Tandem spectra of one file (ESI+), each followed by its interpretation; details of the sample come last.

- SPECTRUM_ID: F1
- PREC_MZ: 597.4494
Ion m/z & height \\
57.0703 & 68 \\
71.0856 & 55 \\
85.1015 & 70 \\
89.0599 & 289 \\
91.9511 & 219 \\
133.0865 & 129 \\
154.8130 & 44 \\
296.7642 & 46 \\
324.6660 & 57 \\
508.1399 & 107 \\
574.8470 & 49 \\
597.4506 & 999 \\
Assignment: Small ions: 89.0599 C4H9O2+, 85.1015 C6H13+, 71.0856 C5H11+, 57.0703 C4H9+. Commonly read as 89.0599 (polyethylene glycol unit), though other structures fit. Formula: undetermined. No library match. Observed at 5.8 min. CE 27.5.

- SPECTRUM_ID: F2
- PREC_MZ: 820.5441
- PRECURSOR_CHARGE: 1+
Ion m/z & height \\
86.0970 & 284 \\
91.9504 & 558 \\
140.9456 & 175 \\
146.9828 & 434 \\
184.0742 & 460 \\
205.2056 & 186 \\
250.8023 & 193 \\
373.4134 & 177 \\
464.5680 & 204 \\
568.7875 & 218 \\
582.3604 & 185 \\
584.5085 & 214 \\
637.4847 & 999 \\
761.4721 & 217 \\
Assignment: C44H80NNaO9P+; most likely C44H80NO9P as [M+Na]+. No structure assigned. Observed at 7.2 min. CE 27.5.
Assigned peaks: 86.0970 C5H12N+; 146.9828 C2H5NaO4P+; 584.5085 C38H66NO3+; 761.4721 C41H71NaO9P+ (C3H9N lost)

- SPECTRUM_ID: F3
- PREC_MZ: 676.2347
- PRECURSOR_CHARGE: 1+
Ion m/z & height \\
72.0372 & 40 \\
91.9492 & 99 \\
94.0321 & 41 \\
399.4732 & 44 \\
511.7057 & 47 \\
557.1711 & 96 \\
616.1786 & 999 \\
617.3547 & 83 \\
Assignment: Formula: undetermined. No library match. Observed at 4.7 min. CE 27.5.

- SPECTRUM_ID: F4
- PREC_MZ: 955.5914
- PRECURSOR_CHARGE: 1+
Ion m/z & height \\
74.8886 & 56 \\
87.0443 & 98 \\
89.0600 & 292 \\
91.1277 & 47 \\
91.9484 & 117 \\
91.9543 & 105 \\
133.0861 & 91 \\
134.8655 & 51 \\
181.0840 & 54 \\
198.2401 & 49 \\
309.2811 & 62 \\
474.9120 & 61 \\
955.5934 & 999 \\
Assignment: Small ions: 89.0600 C4H9O2+, 87.0443 C4H7O2+. Commonly read as 89.0600 (polyethylene glycol unit), though other structures fit. Formula: undetermined. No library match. Observed at 4.7 min. CE 27.5.

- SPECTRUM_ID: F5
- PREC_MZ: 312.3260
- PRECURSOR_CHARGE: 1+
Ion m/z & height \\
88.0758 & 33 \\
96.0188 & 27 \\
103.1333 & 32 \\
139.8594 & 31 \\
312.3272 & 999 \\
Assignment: Tentative composition C20H42NO+. Observed at 5.9 min. CE 27.5.

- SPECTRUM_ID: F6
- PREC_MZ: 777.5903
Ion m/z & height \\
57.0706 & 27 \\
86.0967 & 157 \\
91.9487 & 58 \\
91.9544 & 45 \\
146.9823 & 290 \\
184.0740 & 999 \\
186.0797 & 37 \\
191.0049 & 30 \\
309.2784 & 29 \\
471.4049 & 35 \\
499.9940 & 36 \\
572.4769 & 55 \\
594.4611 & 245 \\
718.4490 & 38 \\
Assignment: C45H82N2O6P+; most likely C45H81N2O6P as [M+H]+. No structure assigned. The spectrum may be mixed. Observed at 7.4 min. CE 27.5.
Assigned peaks: 86.0967 C5H12N+; 184.0740 C5H15NO4P+

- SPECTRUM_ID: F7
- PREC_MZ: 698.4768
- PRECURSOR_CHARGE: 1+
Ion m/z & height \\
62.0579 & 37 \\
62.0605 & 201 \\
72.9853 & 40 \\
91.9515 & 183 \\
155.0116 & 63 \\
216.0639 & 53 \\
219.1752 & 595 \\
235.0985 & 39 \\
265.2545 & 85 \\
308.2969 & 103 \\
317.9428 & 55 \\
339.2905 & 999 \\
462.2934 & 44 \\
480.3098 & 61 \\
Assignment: Ranked ion formulas (unconfirmed): C38H69NO8P+ (84% of fragment height). The first would be C38H68NO8P as [M+H]+. If C38H69NO8P+: peaks explained: 480.3098 C23H47NO7P+, 339.2905 C21H39O3+, 308.2969 C20H38NO+, 265.2545 C18H33O+, 219.1752 C15H23O+, 216.0639 C5H15NO6P+, 155.0116 C3H8O5P+, 62.0605 C2H8NO+. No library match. Observed at 4.7 min. CE 27.5.

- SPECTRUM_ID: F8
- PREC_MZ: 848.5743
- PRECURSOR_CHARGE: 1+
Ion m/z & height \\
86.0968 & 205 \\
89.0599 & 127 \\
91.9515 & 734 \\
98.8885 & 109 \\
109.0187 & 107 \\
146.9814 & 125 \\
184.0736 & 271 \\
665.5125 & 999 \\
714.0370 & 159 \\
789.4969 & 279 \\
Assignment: Small ions: 89.0599 C4H9O2+, 86.0968 C5H12N+. Formula: undetermined. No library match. Observed at 7.4 min. CE 27.5.

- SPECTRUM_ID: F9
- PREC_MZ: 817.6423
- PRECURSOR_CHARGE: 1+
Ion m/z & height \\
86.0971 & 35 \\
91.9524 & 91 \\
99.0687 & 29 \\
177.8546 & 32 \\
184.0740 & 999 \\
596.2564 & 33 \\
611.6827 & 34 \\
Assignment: Tentative composition C45H90N2O8P+. Observed at 6.9 min. CE 27.5.
Assigned peaks: 184.0740 C5H15NO4P+

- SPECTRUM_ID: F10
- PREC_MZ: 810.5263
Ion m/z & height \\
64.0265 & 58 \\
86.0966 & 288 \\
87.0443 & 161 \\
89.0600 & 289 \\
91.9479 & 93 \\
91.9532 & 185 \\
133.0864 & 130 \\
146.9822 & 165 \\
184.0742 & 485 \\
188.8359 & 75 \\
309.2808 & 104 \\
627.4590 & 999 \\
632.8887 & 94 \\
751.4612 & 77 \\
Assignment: Probably PS 36:2, C42H78NO10P, as [M+Na]+. This ion alone may not settle the call. Observed at 4.8 min. CE 27.5.
Assigned peaks: 86.0966 C5H12N+; 87.0443 C4H7O2+; 146.9822 C2H5NaO4P+; 309.2808 C20H37O2+

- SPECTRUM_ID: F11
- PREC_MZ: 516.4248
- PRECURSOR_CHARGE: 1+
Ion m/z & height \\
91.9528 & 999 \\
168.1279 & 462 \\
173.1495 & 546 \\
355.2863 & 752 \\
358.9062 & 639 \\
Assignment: Tentative composition C29H58NO6+. Some main peaks are unassigned, so the spectrum may be mixed. Observed at 7.1 min. CE 27.5.

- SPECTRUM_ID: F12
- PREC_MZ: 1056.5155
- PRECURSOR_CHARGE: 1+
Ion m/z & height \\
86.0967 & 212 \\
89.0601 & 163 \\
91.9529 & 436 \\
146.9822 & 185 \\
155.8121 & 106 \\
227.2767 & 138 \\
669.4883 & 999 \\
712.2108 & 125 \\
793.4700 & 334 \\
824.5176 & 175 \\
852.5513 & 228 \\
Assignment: Small ions: 89.0601 C4H9O2+, 86.0967 C5H12N+. Commonly read as 89.0601 (polyethylene glycol unit), 86.0967 (leucine or isoleucine immonium), though other structures fit. Formula: undetermined. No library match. Observed at 7.4 min. CE 27.5.

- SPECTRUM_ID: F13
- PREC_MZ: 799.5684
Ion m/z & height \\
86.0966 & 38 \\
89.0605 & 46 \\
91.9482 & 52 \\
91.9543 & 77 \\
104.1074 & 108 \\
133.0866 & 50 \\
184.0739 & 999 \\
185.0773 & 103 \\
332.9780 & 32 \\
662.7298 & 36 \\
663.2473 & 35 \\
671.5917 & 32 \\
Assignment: Probably PC 36:4;O, C44H80NO9P, as [M+H]+. The selected precursor is its M+1 isotope peak. Observed at 6.2 min. CE 27.5.

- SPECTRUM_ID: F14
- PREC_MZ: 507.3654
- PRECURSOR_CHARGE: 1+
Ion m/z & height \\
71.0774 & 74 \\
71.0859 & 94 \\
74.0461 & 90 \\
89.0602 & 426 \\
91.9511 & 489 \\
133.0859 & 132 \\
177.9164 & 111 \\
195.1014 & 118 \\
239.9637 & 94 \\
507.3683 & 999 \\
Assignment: Small ions: 89.0602 C4H9O2+, 71.0859 C5H11+. Commonly read as 89.0602 (polyethylene glycol unit), though other structures fit. Formula: undetermined. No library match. Observed at 4.8 min. CE 27.5.

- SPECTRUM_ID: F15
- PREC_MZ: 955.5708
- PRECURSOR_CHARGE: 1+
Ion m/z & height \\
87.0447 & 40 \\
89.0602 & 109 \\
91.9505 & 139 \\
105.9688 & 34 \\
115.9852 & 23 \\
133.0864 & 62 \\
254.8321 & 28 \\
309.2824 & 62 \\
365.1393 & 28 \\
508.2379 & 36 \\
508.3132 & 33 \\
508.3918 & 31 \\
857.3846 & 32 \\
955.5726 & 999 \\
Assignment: Tentative composition C56H84KO10+. This ion alone may not settle the call. Observed at 5.2 min. CE 27.5.
Assigned peaks: 87.0447 C4H7O2+; 955.5726 precursor

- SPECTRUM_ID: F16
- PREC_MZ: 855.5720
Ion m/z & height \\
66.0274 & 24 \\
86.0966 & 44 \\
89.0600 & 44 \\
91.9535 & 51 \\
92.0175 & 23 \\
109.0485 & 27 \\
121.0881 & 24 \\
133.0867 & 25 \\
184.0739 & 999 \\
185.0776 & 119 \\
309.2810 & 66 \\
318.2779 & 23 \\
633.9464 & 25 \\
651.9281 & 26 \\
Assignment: [M+H]+ of PC 42:10, C50H80NO8P. The selected precursor is its M+1 isotope peak. Observed at 7.0 min. CE 27.5.

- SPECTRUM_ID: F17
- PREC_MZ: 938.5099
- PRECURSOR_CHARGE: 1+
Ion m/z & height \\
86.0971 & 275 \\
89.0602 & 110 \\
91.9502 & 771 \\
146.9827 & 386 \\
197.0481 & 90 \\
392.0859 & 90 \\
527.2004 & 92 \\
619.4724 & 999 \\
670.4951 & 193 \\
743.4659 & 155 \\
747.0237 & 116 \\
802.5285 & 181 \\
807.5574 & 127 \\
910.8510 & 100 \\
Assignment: Small ions: 89.0602 C4H9O2+, 86.0971 C5H12N+. Commonly read as 86.0971 (leucine or isoleucine immonium), though other structures fit. Formula: undetermined. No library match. Observed at 7.5 min. CE 27.5.

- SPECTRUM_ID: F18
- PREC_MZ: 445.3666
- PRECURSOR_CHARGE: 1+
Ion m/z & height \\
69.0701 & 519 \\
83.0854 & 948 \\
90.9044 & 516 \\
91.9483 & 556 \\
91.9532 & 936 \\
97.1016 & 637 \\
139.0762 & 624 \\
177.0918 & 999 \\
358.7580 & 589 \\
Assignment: Tentative composition C29H49O3+. This spectrum alone may not be enough to confirm it. Observed at 7.2 min. CE 27.5.
Assigned peaks: 69.0701 C5H9+; 83.0854 C6H11+; 97.1016 C7H13+; 139.0762 C8H11O2+; 177.0918 C11H13O2+
Chance of each structure for C29H48O3 [M+H]+: Cc1c(C)c2c(c(C)c1O)CC(=O)C(C)(CCCC(C)CCCC(C)CCCC(C)C)O2: 0.07; Cc1c(C)c2c(c(C)c1O)CCC(C)(CCCC(C)CCCC(C)CCCC1(C)CO1)O2 (in silico): 0.05; none of these: 0.88

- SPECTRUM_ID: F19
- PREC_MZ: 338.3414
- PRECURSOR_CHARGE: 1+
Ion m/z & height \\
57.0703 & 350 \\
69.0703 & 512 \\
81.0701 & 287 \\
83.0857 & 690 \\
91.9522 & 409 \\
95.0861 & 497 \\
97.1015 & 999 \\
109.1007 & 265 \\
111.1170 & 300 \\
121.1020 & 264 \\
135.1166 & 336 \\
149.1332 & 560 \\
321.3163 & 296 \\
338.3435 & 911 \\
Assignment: C22H44NO+; most likely C22H43NO as [M+H]+. No structure assigned. Observed at 4.3 min. CE 27.5.
Assigned peaks: 57.0703 C4H9+; 69.0703 C5H9+; 81.0701 C6H9+; 83.0857 C6H11+; 95.0861 C7H11+; 97.1015 C7H13+; 109.1007 C8H13+; 111.1170 C8H15+; 121.1020 C9H13+; 135.1166 C10H15+; 149.1332 C11H17+; 321.3163 C22H41O+ (NH3 lost); 338.3435 precursor

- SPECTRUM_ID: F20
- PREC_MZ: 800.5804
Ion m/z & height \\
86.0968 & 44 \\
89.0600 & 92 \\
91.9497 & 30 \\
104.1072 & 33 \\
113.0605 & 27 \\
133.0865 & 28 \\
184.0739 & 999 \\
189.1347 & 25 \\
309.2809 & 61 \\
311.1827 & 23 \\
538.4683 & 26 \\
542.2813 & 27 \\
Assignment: Tentatively the lipid PC 36:3;O (C44H82NO9P, [M+H]+). Observed at 6.3 min. CE 27.5.
Assigned peaks: 86.0968 C5H12N+; 184.0739 C5H15NO4P+; 309.2809 C20H37O2+

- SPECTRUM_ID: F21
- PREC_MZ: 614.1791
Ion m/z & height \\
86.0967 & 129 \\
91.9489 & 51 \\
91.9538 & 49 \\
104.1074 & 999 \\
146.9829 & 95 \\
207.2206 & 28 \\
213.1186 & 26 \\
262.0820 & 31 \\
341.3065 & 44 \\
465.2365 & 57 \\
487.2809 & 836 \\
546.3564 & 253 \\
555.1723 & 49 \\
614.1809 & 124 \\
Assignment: Small ions: 104.1074 C5H14NO+, 86.0967 C5H12N+. Commonly read as 104.1074 (choline), though other structures fit. Formula: undetermined. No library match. The spectrum may be mixed. Observed at 4.2 min. CE 27.5.

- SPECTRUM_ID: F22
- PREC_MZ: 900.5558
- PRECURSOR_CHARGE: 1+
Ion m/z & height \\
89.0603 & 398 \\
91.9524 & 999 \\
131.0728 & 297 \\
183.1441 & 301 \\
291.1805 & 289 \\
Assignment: Tentative composition C47H83NO13P+. This ion alone may not settle the call. Some main peaks are unassigned, so the spectrum may be mixed. Observed at 7.5 min. CE 27.5.

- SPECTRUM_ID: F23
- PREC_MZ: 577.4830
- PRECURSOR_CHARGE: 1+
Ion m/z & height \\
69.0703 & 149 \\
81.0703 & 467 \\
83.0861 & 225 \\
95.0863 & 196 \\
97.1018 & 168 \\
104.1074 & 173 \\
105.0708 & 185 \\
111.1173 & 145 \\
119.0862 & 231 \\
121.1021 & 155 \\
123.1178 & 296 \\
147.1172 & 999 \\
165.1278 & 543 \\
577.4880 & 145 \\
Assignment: Tentative composition C36H65O5+. This spectrum alone may not be enough to confirm it. Observed at 4.7 min. CE 27.5.
Assigned peaks: 69.0703 C5H9+; 81.0703 C6H9+; 83.0861 C6H11+; 95.0863 C7H11+; 97.1018 C7H13+; 105.0708 C8H9+; 111.1173 C8H15+; 119.0862 C9H11+; 121.1021 C9H13+; 123.1178 C9H15+; 147.1172 C11H15+; 165.1278 C11H17O+; 577.4880 precursor

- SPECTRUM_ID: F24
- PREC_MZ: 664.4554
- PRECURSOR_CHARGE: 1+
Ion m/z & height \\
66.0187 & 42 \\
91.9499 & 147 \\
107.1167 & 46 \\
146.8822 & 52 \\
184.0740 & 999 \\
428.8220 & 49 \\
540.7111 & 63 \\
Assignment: Tentative composition C34H67NO9P+. A better scan would help confirm this. Observed at 4.3 min. CE 27.5.
Assigned peaks: 184.0740 C5H15NO4P+

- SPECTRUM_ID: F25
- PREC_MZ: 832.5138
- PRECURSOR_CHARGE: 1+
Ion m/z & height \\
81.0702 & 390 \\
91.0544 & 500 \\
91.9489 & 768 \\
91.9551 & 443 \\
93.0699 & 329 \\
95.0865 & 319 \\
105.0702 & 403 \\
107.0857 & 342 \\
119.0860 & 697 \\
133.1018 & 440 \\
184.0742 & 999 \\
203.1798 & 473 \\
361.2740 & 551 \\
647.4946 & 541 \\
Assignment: Tentatively the lipid PS 40:8 (C46H74NO10P, [M+H]+). Observed at 6.8 min. CE 27.5.
Assigned peaks: 81.0702 C6H9+; 91.0544 C7H7+; 93.0699 C7H9+; 95.0865 C7H11+; 105.0702 C8H9+; 107.0857 C8H11+; 119.0860 C9H11+; 133.1018 C10H13+; 184.0742 C5H15NO4P+; 203.1798 C15H23+; 361.2740 C23H37O3+

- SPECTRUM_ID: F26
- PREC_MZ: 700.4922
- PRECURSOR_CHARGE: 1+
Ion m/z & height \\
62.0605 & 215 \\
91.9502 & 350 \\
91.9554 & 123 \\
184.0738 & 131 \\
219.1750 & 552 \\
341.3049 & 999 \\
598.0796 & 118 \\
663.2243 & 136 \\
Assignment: Tentatively the lipid PC 30:3 (C38H70NO8P, [M+H]+). Observed at 5.5 min. CE 27.5.
Assigned peaks: 62.0605 C2H8NO+; 184.0738 C5H15NO4P+; 219.1750 C15H23O+; 341.3049 C21H41O3+

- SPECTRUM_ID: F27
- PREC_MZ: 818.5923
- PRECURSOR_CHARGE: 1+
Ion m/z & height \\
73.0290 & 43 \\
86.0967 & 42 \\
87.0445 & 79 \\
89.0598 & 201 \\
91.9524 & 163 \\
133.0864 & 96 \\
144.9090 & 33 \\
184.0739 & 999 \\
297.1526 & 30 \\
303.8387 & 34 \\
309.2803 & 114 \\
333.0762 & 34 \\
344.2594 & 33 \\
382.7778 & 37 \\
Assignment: Probably PC 36:2;O2, C44H84NO10P, as [M+H]+. Observed at 5.6 min. CE 27.5.
Assigned peaks: 73.0290 C3H5O2+; 86.0967 C5H12N+; 87.0445 C4H7O2+; 184.0739 C5H15NO4P+; 309.2803 C20H37O2+

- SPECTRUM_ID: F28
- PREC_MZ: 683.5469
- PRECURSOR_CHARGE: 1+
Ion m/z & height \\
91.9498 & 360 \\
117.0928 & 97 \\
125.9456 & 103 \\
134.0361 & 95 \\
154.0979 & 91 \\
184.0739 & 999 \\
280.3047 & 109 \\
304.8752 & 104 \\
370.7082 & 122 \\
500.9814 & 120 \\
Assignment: Tentatively the lipid SM 34:2;O2 (C39H77N2O6P, [M+H-H2O]+). Observed at 7.2 min. CE 27.5.
Assigned peaks: 184.0739 C5H15NO4P+

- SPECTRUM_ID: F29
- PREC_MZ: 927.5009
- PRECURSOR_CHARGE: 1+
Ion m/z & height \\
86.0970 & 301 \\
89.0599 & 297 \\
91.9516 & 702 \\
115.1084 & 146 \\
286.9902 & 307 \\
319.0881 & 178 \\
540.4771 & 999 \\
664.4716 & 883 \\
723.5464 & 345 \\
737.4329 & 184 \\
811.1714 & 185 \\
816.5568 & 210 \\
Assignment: Small ions: 89.0599 C4H9O2+, 86.0970 C5H12N+. Commonly read as 89.0599 (polyethylene glycol unit), 86.0970 (leucine or isoleucine immonium), though other structures fit. Formula: undetermined. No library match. Observed at 7.2 min. CE 27.5.

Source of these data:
Sample origin: Mus musculus
Acquired on: Thermo Q Exactive Orbitrap
Material: blood plasma
Medium: high-fat diet
Treatment: vehicle
Sample metadata: sample source: Plasma; diet: HFD
Dataset: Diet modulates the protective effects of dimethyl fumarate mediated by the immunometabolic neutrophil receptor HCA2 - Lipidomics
